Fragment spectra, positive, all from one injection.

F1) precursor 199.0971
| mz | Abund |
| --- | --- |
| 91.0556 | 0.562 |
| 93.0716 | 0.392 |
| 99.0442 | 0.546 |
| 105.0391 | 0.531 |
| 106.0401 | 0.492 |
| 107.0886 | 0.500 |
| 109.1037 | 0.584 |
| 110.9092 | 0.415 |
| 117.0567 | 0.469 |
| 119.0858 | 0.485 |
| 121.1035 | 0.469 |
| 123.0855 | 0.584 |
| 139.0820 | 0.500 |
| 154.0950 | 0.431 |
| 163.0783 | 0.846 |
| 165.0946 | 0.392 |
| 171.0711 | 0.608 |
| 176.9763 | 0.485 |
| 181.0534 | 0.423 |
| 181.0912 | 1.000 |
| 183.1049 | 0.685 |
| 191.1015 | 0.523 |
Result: Tentative composition C10H15O4+. Much of the strong signal is not assigned to this ion. tR 110 s.

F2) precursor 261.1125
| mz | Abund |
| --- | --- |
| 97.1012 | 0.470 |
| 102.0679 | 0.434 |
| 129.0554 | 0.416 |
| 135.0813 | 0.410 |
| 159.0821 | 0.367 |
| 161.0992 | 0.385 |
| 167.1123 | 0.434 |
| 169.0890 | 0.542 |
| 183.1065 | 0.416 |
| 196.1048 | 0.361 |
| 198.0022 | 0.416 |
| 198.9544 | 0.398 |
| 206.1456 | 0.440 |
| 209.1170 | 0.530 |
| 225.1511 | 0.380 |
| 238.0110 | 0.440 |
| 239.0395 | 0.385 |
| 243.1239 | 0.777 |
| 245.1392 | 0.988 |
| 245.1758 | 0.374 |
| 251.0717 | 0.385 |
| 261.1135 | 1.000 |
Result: Tentative composition C13H18NaO4+. This ion alone may not settle the call. Much of the strong signal is not assigned to this ion. tR 137 s.

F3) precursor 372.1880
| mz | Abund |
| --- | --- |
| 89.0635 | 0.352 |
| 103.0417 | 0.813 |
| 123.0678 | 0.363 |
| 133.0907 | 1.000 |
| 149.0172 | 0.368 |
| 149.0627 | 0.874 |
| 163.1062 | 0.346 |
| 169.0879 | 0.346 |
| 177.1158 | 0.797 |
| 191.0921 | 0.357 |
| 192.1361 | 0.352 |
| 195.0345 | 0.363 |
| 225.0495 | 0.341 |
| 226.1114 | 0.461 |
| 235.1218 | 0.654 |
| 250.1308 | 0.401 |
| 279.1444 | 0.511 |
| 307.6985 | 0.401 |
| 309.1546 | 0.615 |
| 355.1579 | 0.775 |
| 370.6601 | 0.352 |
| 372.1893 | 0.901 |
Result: Tentative composition C14H30NO10+. The call may need more than this one scan. tR 139 s.
Peak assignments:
123.0678 C4H11O4+
149.0627 C9H9O2+
169.0879 C9H13O3+
191.0921 C8H15O5+ (loss of C6H15NO5)
226.1114 C11H16NO4+ (loss of C3H14O6)
250.1308 C10H20NO6+ (loss of C4H10O4)
279.1444 C12H23O7+ (loss of C2H7NO3)
309.1546 C13H25O8+ (loss of CH5NO2)
372.1893 C14H30NO10+ (precursor)

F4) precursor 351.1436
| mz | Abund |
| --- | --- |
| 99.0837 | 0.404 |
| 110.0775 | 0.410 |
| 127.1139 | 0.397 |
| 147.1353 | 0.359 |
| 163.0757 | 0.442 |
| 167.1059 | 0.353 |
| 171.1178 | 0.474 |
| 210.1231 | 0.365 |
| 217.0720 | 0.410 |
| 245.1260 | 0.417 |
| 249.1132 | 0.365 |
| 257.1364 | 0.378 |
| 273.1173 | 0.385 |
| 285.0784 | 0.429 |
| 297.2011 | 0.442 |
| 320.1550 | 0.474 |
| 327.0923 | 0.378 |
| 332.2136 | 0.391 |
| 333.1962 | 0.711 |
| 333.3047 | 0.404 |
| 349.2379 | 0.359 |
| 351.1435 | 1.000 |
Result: Tentative composition C16H24NaO7+. This ion alone may not settle the call. tR 151 s.

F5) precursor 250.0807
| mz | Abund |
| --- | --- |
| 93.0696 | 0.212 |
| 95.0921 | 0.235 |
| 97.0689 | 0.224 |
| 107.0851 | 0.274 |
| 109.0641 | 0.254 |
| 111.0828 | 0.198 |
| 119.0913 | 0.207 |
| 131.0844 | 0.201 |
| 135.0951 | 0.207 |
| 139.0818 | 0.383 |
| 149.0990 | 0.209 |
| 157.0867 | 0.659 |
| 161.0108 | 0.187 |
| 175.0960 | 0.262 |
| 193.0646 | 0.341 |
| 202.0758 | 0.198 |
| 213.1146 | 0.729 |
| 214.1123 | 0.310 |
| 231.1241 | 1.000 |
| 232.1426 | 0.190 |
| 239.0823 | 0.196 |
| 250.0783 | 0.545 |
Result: Mass differences fit CH4S to 202.0758. tR 153 s.

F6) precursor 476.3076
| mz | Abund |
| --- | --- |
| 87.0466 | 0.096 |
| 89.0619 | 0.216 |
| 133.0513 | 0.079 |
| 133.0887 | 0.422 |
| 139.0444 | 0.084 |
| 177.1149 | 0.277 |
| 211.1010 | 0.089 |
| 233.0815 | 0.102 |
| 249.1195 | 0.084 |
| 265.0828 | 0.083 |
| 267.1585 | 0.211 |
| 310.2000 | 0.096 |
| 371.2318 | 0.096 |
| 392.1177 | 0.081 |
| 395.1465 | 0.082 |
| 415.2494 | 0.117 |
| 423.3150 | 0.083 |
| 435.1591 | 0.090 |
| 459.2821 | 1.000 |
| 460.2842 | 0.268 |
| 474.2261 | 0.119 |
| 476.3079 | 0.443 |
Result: Likely decaethylene glycol, OCCOCCOCCOCCOCCOCCOCCOCCOCCOCCO (C20H42O11, [M+NH4]+). tR 157 s.
Structure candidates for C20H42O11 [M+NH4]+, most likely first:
decaethylene glycol, OCCOCCOCCOCCOCCOCCOCCOCCOCCOCCO (0.85)
none of these (0.15)
Peak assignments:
89.0619 C4H9O2+
133.0513 C5H9O4+
133.0887 C6H13O3+
177.1149 C8H17O4+
233.0815 C13H13O4+
371.2318 C16H35O9+ (loss of C4H11NO2)
459.2821 C20H43O11+ (loss of NH3)
476.3079 C20H46NO11+ (precursor)

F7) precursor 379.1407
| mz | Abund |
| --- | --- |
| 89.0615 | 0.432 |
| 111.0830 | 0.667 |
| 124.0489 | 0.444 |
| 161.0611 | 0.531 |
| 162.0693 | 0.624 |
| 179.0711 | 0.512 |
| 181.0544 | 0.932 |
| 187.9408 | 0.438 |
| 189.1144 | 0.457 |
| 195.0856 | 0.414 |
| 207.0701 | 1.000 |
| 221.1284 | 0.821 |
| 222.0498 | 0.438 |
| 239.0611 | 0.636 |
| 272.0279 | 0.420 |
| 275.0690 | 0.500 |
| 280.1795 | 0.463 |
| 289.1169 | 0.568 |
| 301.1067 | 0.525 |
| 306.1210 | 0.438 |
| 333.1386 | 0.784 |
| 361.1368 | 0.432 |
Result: Tentative composition C19H23O8+. The call may need more than this one scan. Much of the strong signal is not assigned to this ion. tR 171 s.

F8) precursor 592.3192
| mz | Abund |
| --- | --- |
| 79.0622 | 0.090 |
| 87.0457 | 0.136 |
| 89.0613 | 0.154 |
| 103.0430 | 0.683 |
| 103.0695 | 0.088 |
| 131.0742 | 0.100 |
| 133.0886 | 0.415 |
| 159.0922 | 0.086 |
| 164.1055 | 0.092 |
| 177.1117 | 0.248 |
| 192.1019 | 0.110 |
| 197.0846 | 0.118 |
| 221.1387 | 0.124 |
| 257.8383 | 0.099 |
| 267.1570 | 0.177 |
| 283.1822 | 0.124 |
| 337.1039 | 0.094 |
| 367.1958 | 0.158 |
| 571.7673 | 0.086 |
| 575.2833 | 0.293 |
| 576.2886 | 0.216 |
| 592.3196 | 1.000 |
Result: Low-mass fragments fit 89.0613 C4H9O2+, 87.0457 C4H7O2+. tR 175 s.

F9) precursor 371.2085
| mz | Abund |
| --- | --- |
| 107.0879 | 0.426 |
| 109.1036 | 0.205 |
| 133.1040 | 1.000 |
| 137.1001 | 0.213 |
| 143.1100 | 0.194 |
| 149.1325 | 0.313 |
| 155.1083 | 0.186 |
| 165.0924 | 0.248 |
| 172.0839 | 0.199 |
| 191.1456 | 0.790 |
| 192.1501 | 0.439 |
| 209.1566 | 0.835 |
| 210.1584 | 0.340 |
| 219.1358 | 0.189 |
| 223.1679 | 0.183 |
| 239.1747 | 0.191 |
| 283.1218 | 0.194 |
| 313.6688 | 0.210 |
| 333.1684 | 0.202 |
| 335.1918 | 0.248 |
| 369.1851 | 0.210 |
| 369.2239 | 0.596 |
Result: Tentative composition C19H31O7+. A better scan would help confirm this. tR 181 s.

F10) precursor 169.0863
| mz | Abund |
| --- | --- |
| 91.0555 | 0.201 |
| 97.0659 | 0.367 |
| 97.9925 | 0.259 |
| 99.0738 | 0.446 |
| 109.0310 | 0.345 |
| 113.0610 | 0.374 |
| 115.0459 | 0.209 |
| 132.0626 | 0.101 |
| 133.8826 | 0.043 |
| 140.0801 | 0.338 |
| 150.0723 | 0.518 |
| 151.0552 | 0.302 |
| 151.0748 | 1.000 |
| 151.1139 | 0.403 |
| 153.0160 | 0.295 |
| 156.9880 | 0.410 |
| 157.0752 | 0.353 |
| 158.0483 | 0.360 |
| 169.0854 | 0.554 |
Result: Mass differences fit H2O to 151.0748. Low-mass fragments fit 91.0555 C7H7+. tR 181 s.

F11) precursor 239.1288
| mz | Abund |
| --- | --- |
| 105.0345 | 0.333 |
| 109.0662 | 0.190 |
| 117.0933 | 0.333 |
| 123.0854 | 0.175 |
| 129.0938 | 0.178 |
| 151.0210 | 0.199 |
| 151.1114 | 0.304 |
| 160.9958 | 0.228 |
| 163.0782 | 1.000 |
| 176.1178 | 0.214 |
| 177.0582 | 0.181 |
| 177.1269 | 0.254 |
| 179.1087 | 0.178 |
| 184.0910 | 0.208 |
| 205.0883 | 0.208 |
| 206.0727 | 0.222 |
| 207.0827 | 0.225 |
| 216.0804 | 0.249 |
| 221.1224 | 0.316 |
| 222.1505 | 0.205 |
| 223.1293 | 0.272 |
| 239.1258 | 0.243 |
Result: Tentative composition C13H19O4+. tR 181 s.

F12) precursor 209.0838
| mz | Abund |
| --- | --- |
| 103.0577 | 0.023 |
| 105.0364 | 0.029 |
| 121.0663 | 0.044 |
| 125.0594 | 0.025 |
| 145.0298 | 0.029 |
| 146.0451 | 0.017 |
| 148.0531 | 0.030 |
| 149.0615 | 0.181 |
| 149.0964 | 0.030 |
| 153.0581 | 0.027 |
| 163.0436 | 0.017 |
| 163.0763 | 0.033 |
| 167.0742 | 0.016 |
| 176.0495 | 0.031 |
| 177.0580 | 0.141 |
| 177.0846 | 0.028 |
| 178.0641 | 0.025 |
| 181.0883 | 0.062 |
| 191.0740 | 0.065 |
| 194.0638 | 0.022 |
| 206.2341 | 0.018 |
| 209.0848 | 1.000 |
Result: C11H13O4+; most likely C11H12O4 as [M+H]+. No structure assigned. tR 182 s.
Structure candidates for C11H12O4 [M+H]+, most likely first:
Sinapaldehyde, COc1cc(C=CC=O)cc(OC)c1O (0.32)
Methyl ferulate, COC(=O)C=Cc1ccc(O)c(OC)c1 (0.04)
none of these (0.64)
Peak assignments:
121.0663 C8H9O+ (loss of C3H4O3)
125.0594 C7H9O2+ (loss of C4H4O2)
145.0298 C9H5O2+ (loss of C2H8O2)
149.0615 C9H9O2+ (loss of C2H4O2)
163.0763 C10H11O2+ (loss of CH2O2)
177.0580 C10H9O3+ (loss of CH4O)
181.0883 C10H13O3+ (loss of CO)
209.0848 C11H13O4+ (precursor)

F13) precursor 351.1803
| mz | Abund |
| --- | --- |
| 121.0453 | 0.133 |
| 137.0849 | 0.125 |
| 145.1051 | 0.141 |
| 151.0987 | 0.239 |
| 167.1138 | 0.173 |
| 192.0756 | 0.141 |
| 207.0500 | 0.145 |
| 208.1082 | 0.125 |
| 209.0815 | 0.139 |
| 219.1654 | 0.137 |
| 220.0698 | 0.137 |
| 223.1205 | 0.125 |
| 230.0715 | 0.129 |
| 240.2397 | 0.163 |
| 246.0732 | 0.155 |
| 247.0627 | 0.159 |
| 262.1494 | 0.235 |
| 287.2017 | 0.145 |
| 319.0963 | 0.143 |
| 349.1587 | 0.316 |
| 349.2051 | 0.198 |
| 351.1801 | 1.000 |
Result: Tentative composition C17H28NaO6+. The call may need more than this one scan. tR 192 s.

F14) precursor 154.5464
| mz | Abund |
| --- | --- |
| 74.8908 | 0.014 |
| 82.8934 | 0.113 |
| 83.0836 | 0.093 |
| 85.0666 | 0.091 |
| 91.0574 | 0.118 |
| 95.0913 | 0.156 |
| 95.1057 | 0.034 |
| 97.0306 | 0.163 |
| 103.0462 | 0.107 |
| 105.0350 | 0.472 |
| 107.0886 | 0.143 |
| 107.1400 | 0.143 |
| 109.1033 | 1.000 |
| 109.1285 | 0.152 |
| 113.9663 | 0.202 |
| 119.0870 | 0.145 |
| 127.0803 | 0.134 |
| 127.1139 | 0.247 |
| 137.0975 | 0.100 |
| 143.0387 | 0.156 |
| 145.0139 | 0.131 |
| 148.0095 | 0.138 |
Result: Not annotated. tR 197 s.

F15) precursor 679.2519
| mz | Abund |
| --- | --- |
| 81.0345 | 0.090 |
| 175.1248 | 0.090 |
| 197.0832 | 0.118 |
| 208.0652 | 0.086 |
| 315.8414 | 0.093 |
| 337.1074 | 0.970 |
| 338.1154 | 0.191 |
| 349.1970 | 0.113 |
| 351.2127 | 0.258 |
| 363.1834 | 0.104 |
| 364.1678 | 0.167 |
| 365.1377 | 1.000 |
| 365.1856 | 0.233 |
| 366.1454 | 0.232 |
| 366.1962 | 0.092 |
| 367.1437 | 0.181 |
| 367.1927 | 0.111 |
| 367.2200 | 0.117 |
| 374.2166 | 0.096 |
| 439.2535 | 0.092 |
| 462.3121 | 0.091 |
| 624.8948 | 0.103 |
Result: Tentative composition C35H35N8O5S+. tR 209 s.
Structure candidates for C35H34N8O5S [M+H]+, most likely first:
[C-]#[N+]C(=Cc1cc2c(s1)-c1ccc(N(C)CCOC(=O)NCc3ccc(COc4nc(N)nc5nc[nH]c45)cc3)cc1C2(C)C)C(=O)OC (0.20)
COC(=O)C(C#N)=Cc1cc2c(s1)-c1ccc(N(C)CCOC(=O)NCc3ccc(COc4nc(N)nc5nc[nH]c45)cc3)cc1C2(C)C (0.06)
none of these (0.74)
Peak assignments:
81.0345 C5H5O+
175.1248 C11H15N2+

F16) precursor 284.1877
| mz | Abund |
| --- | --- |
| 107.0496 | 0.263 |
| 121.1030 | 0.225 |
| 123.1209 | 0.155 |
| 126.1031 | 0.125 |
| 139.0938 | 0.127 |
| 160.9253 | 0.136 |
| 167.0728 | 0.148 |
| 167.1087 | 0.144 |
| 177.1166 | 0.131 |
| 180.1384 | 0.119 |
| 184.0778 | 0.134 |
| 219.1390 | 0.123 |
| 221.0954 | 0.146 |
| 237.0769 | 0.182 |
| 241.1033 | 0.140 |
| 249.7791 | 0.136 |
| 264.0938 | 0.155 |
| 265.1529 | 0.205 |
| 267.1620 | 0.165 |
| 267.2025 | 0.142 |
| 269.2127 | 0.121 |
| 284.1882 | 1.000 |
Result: Tentative composition C15H26NO4+. tR 214 s.

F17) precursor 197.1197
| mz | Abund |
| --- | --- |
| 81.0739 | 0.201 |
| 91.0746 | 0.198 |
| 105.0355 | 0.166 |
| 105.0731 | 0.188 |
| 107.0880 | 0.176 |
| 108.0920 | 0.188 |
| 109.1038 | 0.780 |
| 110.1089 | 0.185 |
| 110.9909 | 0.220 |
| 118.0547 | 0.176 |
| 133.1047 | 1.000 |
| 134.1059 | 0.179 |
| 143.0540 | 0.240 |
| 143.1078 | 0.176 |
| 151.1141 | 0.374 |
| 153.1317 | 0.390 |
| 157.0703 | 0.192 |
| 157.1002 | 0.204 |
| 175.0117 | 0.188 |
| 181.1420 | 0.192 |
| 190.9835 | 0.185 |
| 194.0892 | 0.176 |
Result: Tentative composition C11H17O3+. A better scan would help confirm this. Much of the strong signal is not assigned to this ion. tR 226 s.

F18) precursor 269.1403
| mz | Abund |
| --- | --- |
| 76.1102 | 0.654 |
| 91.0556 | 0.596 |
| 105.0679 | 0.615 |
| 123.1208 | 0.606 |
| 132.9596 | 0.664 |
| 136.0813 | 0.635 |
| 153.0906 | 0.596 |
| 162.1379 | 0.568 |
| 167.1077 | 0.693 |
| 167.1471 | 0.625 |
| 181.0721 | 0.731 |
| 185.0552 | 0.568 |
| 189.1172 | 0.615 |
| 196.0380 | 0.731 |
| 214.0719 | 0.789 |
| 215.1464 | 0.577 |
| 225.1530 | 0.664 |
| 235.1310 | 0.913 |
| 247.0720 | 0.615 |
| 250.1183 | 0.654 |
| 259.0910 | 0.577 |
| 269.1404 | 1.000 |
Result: Tentative composition C14H21O5+. The call may need more than this one scan. Much of the strong signal is not assigned to this ion. tR 229 s.

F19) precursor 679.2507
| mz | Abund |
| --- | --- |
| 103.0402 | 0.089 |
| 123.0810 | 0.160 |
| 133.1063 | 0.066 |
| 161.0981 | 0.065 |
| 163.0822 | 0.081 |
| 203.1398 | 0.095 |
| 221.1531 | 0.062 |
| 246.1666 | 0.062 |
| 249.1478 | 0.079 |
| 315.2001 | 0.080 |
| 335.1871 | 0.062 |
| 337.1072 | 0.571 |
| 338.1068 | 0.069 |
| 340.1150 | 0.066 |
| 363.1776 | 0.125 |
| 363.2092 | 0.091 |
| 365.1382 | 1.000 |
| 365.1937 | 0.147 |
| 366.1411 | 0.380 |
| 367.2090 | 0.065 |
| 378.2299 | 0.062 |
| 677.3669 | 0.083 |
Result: Tentative composition C35H35N8O5S+. tR 232 s.
Structure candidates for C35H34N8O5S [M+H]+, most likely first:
[C-]#[N+]C(=Cc1cc2c(s1)-c1ccc(N(C)CCOC(=O)NCc3ccc(COc4nc(N)nc5nc[nH]c45)cc3)cc1C2(C)C)C(=O)OC (0.20)
COC(=O)C(C#N)=Cc1cc2c(s1)-c1ccc(N(C)CCOC(=O)NCc3ccc(COc4nc(N)nc5nc[nH]c45)cc3)cc1C2(C)C (0.10)
none of these (0.70)
Peak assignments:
103.0402 C4H7O3+
123.0810 C8H11O+
133.1063 C7H17S+
161.0981 C11H13O+

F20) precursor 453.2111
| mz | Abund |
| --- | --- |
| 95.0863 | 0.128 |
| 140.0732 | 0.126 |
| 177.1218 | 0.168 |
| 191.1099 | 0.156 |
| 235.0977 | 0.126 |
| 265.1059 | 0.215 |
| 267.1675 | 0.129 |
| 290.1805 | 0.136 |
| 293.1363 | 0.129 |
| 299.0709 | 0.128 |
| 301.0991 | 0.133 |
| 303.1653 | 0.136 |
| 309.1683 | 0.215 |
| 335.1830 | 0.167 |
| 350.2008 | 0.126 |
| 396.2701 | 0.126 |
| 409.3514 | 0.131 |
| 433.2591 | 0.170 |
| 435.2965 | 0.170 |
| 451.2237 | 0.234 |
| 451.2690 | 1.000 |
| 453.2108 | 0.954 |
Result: Tentative composition C21H34NaO9+. This ion alone may not settle the call. tR 249 s.

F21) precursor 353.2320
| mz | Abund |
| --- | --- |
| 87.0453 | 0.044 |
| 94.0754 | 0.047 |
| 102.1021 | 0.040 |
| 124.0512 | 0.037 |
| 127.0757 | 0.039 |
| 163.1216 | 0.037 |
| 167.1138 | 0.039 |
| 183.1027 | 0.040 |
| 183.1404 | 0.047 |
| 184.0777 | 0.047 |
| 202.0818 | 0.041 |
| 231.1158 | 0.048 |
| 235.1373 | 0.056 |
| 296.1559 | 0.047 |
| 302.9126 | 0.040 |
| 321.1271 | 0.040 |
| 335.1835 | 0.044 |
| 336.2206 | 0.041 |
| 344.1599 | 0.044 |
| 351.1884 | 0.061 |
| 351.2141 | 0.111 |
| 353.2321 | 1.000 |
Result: Tentative composition C18H34NaO5+. This ion alone may not settle the call. tR 250 s.

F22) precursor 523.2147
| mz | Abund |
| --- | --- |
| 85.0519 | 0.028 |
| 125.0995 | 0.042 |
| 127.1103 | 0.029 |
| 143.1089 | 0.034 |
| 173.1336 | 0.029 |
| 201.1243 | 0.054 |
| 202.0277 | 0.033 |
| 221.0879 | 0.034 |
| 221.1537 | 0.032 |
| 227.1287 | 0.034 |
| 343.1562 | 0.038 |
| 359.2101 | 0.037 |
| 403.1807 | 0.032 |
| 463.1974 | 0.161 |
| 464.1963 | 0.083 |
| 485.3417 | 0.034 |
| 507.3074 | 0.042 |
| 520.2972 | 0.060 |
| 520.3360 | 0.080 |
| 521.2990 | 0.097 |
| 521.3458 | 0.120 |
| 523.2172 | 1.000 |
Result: Mass differences fit C2H4O2 to 463.1974. tR 268 s.

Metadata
Species: Homo sapiens
MS platform: maXis
Preparation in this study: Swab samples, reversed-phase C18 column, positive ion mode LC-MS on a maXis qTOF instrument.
Method: C18 column, positive mode, maXis
Material: skin swab, foot
Project: Surferbiome Morocco
